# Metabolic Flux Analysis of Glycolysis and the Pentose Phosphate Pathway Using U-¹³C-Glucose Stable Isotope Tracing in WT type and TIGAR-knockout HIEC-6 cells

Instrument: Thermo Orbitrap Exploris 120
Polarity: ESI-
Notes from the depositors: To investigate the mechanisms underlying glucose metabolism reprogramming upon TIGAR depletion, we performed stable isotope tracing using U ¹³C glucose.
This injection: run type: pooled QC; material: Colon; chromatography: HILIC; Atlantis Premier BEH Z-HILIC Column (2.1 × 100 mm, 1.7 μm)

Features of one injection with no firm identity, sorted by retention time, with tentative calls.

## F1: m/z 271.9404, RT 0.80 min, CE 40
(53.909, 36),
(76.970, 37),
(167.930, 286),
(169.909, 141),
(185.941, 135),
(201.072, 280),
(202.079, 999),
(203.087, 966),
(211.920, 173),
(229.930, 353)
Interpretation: Precursor loses C2H2O to 229.930, C2H4O2 to 211.920, C3H2O3 to 185.941. No formula scored well. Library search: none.

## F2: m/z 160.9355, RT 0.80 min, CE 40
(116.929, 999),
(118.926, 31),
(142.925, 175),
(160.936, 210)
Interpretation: Reads as inorganic or metal-containing ion.

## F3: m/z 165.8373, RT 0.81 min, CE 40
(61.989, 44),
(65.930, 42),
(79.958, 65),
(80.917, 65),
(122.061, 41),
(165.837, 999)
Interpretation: Reads as inorganic or metal-containing ion.

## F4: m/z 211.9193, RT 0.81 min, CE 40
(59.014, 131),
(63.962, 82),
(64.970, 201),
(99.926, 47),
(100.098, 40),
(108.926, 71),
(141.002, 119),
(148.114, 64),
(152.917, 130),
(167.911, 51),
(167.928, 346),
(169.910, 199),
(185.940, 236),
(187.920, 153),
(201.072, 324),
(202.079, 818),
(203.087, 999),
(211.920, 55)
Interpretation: Reads as inorganic or metal-containing ion. The spectrum may be mixed.

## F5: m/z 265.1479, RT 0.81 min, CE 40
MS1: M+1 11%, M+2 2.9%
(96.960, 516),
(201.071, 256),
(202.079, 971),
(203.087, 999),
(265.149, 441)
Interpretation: Composition C12H25O4S-; not identified further. Much of the strong signal is not assigned to this ion.

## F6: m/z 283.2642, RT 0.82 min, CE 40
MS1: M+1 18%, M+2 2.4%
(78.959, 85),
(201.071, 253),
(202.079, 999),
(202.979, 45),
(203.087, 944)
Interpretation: Composition C18H35O2-; not identified further. Much of the strong signal is not assigned to this ion.

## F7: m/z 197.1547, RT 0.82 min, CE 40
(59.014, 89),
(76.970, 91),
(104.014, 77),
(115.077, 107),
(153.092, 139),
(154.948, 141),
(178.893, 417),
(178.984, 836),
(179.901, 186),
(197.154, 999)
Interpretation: Tentative composition C12H21O2-. The spectrum may be mixed.

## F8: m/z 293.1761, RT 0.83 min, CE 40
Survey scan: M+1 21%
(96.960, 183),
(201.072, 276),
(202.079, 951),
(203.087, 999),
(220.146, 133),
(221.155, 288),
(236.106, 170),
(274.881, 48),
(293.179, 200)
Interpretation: Tentative composition C17H25O4-. Much of the strong signal is not assigned to this ion.

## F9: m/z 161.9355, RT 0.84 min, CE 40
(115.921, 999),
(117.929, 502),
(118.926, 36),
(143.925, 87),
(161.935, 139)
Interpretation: Reads as inorganic or metal-containing ion. The spectrum may be mixed.

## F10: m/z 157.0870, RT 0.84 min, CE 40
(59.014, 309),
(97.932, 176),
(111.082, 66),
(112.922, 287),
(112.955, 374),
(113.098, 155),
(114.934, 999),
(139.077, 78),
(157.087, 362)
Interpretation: Composition C8H13O3-; not identified further. The spectrum may be mixed.

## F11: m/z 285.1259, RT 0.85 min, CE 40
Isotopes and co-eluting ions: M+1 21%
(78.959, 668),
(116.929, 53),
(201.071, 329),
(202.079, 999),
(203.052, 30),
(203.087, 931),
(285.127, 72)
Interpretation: Tentative composition C14H22O4P-. Much of the strong signal is not assigned to this ion.

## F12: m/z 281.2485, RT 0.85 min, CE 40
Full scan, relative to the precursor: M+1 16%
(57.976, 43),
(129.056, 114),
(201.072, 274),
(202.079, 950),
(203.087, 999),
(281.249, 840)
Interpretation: Composition C18H33O2-; not identified further. Much of the strong signal is not assigned to this ion.

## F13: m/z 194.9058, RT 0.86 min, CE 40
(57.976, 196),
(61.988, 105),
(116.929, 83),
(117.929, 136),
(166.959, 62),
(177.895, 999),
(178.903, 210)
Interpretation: Reads as inorganic or metal-containing ion.

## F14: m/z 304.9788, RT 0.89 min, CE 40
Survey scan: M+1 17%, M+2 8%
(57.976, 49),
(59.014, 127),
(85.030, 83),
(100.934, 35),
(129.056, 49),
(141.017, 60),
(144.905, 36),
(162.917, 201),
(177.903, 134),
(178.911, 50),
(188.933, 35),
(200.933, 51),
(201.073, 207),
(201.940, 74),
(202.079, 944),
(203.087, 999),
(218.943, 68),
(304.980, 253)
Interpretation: No formula scored well. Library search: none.

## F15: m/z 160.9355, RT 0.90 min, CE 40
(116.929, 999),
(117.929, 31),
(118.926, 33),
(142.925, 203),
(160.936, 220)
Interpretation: Reads as inorganic or metal-containing ion.

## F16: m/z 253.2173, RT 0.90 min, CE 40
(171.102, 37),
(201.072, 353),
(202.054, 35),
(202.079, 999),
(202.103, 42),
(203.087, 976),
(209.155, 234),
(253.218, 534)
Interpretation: Ion C16H29O2-, likely [M-H]- of C16H30O2; structure open. Much of the strong signal is not assigned to this ion. The spectrum may be mixed.
